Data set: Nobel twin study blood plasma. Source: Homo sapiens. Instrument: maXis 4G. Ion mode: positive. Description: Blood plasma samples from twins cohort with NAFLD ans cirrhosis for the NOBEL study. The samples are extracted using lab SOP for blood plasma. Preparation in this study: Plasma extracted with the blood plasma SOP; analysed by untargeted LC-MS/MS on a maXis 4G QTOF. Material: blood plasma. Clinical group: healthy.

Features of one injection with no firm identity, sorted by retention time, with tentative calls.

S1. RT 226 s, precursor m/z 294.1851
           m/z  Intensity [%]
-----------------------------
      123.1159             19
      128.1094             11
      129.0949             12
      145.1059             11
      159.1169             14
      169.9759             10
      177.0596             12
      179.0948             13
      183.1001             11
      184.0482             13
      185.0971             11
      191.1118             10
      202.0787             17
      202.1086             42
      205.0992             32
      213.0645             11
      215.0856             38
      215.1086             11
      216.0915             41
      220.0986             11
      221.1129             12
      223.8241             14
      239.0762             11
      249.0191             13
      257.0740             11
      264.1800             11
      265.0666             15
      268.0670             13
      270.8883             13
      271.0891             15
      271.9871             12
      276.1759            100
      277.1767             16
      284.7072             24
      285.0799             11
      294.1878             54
Precursor loses H2O to 276.1759. Low-mass fragments fit 159.1169 C12H15+.

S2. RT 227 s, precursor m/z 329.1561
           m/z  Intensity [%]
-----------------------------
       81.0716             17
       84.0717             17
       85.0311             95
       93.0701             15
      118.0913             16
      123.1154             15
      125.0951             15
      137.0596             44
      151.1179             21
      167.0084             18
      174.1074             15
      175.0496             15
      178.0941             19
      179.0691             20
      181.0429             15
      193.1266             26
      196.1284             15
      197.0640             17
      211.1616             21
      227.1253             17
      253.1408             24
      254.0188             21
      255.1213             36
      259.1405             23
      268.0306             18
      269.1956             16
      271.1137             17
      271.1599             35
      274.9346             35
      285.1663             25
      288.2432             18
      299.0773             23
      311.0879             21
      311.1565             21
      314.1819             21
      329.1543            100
Precursor loses CO2 to 285.1663. Low-mass fragments fit 93.0701 C7H9+.

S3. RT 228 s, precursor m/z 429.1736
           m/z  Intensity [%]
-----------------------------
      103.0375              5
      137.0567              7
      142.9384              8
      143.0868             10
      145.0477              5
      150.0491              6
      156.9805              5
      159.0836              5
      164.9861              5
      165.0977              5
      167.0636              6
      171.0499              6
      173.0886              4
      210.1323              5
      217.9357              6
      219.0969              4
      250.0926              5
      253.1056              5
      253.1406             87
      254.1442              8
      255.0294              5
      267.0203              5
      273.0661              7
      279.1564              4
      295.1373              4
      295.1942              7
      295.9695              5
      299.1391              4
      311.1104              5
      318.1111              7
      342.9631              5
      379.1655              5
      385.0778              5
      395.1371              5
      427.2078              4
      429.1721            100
Ion formula probably C18H30NaO10+. Confidence 0.58.
Annotated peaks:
429.1721: C18H30NaO10+ (precursor)
311.1104: C13H20NaO7+
279.1564: C14H24NaO4+
253.1406: C12H22NaO4+
253.1056: C11H18NaO5+
171.0499: C4H11O7+
145.0477: C4H10NaO4+
137.0567: C6H10NaO2+

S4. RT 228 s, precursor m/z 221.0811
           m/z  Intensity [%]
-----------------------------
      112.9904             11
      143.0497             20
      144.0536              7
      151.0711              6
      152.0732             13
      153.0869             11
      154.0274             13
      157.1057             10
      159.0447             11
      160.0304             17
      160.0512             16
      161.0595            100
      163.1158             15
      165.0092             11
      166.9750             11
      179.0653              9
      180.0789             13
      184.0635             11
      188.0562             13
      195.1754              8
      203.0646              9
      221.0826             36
Ion formula probably C12H13O4+. Confidence 0.89.
Annotated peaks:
221.0826: C12H13O4+ (precursor)
180.0789: C10H12O3+•
161.0595: C10H9O2+ (C2H4O2 lost)
160.0512: C10H8O2+•
159.0447: C10H7O2+ (C2H6O2 lost)
143.0497: C10H7O+ (C2H6O3 lost)

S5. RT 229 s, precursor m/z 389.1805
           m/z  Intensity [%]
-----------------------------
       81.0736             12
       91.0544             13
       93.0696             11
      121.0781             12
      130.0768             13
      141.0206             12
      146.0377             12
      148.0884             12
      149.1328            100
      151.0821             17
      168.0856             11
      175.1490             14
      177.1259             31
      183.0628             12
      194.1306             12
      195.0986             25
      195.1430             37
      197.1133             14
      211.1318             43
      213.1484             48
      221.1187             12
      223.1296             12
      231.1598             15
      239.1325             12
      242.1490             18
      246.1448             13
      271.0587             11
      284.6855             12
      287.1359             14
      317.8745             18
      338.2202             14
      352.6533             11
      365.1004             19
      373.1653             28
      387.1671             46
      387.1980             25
Ion formula probably C18H29O9+.

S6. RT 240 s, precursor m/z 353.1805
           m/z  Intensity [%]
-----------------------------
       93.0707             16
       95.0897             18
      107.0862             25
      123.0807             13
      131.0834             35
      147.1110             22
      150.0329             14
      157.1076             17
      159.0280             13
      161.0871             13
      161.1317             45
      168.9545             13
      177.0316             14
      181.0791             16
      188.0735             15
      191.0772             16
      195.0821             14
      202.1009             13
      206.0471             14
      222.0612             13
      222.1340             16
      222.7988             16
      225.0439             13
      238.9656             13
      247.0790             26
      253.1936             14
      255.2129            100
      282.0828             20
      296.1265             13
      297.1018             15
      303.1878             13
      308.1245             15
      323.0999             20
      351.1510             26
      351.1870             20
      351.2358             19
Low-mass fragments fit 123.0807 C8H11O+, 107.0862 C8H11+.

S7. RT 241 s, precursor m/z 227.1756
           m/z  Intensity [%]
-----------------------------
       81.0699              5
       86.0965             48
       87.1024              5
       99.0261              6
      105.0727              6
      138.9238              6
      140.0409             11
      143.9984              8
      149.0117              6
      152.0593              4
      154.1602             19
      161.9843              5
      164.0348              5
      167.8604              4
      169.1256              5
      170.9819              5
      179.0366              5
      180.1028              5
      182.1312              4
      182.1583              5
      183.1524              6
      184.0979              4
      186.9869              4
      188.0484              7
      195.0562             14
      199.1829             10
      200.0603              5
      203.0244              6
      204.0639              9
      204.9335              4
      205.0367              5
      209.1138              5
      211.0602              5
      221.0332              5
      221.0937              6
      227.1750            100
Ion formula probably C12H23N2O2+.

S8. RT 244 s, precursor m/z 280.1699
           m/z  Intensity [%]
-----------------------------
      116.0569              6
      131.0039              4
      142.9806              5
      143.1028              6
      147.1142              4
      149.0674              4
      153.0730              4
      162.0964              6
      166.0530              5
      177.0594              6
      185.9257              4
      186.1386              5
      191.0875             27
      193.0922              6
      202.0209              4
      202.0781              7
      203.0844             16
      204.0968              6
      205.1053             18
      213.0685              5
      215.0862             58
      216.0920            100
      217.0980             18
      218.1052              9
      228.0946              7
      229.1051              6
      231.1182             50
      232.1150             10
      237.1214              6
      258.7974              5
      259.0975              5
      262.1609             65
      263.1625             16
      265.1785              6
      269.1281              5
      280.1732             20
Ion formula probably C19H22NO+. Another ion of the same compound would help confirm this.

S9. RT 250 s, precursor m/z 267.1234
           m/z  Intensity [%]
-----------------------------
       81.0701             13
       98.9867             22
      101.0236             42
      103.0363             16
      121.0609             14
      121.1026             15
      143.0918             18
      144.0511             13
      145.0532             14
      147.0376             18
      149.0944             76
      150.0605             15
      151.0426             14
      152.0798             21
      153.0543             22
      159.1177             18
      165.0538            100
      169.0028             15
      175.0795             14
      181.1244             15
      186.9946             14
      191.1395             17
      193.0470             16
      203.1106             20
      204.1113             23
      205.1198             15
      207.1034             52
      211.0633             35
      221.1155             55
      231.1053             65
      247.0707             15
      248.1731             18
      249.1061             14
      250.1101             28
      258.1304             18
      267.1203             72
Precursor loses C2H4O2 to 207.1034. Low-mass fragments fit 101.0236 C4H5O3+, 81.0701 C6H9+.

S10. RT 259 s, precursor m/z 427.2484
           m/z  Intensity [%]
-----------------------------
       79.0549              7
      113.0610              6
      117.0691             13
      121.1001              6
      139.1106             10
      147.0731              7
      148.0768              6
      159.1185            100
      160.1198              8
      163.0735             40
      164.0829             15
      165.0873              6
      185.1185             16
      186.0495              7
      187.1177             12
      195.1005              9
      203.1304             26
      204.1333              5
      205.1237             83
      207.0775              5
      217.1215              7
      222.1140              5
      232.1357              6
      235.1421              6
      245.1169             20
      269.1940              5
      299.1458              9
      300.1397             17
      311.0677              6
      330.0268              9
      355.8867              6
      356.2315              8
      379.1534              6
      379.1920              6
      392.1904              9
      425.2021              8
Ion formula probably C26H35O5+. A better scan would help confirm this. Some main peaks are unassigned, so the spectrum may be mixed.

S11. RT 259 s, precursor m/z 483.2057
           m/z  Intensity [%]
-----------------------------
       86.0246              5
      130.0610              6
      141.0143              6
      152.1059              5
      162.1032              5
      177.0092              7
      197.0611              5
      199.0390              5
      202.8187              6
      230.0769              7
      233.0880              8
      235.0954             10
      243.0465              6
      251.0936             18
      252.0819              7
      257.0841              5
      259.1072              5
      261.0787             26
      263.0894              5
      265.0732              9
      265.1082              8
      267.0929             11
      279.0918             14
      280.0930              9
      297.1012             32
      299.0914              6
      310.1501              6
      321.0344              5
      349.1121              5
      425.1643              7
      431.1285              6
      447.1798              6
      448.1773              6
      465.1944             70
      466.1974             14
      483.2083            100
Candidate ion formulas, none certain: C25H31N4O4S+, score 0.21. Precursor loses H2O to 465.1944.

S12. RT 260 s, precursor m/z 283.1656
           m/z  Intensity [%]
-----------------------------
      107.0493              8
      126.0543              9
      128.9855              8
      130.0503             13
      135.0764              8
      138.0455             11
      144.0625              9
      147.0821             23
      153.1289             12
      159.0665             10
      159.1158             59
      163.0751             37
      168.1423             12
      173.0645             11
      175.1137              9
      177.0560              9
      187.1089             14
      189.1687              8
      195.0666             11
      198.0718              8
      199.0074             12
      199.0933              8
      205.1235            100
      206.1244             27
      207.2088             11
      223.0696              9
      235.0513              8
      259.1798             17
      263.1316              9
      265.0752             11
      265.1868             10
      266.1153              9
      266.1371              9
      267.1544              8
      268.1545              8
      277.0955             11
Ion formula probably C14H23N2O4+.

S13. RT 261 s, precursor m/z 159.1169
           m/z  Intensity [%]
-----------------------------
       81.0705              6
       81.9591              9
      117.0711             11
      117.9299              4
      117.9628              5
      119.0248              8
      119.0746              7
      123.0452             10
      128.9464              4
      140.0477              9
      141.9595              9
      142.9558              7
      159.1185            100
Composition C12H15+; not identified further. A better scan would help confirm this.

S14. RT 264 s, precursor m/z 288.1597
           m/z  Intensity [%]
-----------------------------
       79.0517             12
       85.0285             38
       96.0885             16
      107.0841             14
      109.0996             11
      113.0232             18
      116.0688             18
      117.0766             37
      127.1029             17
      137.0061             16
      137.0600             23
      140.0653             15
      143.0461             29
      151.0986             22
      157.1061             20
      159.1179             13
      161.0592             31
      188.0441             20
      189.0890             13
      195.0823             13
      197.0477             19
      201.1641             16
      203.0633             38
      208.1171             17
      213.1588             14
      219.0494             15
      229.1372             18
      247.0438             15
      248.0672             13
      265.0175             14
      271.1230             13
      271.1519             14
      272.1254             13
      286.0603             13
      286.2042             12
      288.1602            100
C17H22NO3+; most likely C17H21NO3 as [M+H]+. No structure assigned. Some main peaks are unassigned, so the spectrum may be mixed.

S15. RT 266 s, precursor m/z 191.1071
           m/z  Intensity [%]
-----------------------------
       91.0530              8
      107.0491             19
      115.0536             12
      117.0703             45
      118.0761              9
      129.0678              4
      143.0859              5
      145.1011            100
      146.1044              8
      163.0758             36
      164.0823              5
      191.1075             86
C12H15O2+; most likely C12H14O2 as [M+H]+. No structure assigned. Confidence 0.79.
Annotated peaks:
191.1075: C12H15O2+ (precursor)
163.0758: C10H11O2+ (C2H4 lost)
145.1011: C11H13+ (CH2O2 lost)
143.0859: C11H11+ (CH4O2 lost)
117.0703: C9H9+ (C3H6O2 lost)
115.0536: C9H7+ (C3H8O2 lost)
107.0491: C7H7O+ (C5H8O lost)

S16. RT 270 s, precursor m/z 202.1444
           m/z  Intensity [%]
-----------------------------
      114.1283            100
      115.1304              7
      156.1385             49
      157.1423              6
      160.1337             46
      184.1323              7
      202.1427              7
Likely N-Acetylaminooctanoic acid, CCCCCCC(NC(C)=O)C(=O)O (C10H19NO3, [M+H]+). Likely class: Carboxylic acids and derivatives. Confidence 0.72.
Annotated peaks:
202.1427: C10H20NO3+ (precursor)
160.1337: C8H18NO2+ (C2H2O lost)
156.1385: C9H18NO+ (CH2O2 lost)
114.1283: C7H16N+ (C3H4O3 lost)
Possible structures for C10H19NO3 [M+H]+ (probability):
N-Acetylaminooctanoic acid, CCCCCCC(NC(C)=O)C(=O)O, p=0.72
none of these, p=0.28
